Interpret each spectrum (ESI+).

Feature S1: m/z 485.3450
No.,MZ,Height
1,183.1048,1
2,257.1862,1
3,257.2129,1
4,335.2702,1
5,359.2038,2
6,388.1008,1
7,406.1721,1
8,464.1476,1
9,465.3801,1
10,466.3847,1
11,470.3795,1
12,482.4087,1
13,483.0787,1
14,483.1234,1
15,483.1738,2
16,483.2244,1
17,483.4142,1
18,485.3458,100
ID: Ion formula probably C27H49O7+. This scan alone may not settle the call. Observed at 375 s.

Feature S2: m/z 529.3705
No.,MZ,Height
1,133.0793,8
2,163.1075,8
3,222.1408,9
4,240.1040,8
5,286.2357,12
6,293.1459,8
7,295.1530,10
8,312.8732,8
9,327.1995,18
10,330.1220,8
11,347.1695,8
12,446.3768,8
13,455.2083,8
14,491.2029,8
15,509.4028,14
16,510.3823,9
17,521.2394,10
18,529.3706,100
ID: Ion formula probably C29H53O8+. This scan alone may not settle the call. Observed at 374 s.

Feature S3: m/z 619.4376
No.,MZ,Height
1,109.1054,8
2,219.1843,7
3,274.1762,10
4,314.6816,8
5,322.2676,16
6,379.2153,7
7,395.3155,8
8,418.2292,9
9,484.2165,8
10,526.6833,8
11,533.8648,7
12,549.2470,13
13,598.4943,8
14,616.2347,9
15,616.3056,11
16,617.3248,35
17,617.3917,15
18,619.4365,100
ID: Ion formula probably C31H64NaO10+. This ion alone may not settle the call. Observed at 421 s.

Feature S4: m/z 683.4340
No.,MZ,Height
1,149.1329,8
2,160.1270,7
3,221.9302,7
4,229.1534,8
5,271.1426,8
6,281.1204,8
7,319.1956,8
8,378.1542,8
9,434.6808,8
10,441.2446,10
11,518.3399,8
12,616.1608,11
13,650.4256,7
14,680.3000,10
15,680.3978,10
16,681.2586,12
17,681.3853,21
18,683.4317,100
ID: Ion formula probably C35H64NaO11+. This ion alone may not settle the call. Observed at 373 s.

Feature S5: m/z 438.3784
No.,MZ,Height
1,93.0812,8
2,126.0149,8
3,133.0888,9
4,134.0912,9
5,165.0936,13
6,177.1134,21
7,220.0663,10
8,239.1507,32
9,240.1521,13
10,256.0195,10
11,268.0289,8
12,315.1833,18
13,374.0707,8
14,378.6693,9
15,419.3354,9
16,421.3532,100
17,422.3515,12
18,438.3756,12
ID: Likely formula C23H48O6 ([M+NH4]+, ion C23H52NO6+). This scan alone may not settle the call. (p = 0.73). Observed at 387 s.
Assigned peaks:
  438.3756: C23H52NO6+ precursor
  422.3515: C22H48NO6+
  421.3532: C23H49O6+
  239.1507: C10H23O6+
Ranked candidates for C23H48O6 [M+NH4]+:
  27% 2-[2-[2-[2-(2-tridecoxyethoxy)ethoxy]ethoxy]ethoxy]ethanol, CCCCCCCCCCCCCOCCOCCOCCOCCOCCO
  73% other

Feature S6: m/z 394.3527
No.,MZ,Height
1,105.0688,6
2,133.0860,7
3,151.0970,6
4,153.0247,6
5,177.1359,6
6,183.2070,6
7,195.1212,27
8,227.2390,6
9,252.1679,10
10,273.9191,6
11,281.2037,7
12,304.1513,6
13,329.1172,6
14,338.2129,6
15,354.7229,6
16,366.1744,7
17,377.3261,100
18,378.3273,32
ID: Likely formula C21H44O5 ([M+NH4]+, ion C21H48NO5+). This scan alone may not settle the call. (p = 0.72). Observed at 409 s.
Assigned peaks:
  377.3261: C21H45O5+
  195.1212: C8H19O5+
  151.0970: C6H15O4+
  105.0688: C8H9+

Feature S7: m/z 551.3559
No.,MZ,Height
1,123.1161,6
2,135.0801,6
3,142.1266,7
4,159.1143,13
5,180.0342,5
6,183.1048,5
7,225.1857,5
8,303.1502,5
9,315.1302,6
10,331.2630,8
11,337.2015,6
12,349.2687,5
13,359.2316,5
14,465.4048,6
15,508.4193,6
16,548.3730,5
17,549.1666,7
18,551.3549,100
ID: Ion formula probably C29H52NaO8+. This ion alone may not settle the call. Observed at 377 s.

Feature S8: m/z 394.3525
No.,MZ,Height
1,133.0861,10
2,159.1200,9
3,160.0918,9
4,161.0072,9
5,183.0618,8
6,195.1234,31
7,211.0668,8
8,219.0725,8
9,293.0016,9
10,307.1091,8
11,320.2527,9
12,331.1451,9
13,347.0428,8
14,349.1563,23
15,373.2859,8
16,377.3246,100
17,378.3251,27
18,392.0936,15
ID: Likely formula C21H44O5 ([M+NH4]+, ion C21H48NO5+). This scan alone may not settle the call. (p = 0.72). Observed at 401 s.
Assigned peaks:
  377.3246: C21H45O5+
  195.1234: C8H19O5+

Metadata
Species: Cyanobacteria
Acquired on: maXis
Preparation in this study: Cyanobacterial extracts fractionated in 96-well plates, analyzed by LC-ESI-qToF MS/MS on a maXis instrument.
Method: LC-ESI-qToF MS/MS, maXis
Project: Cyanobacteria
Accession: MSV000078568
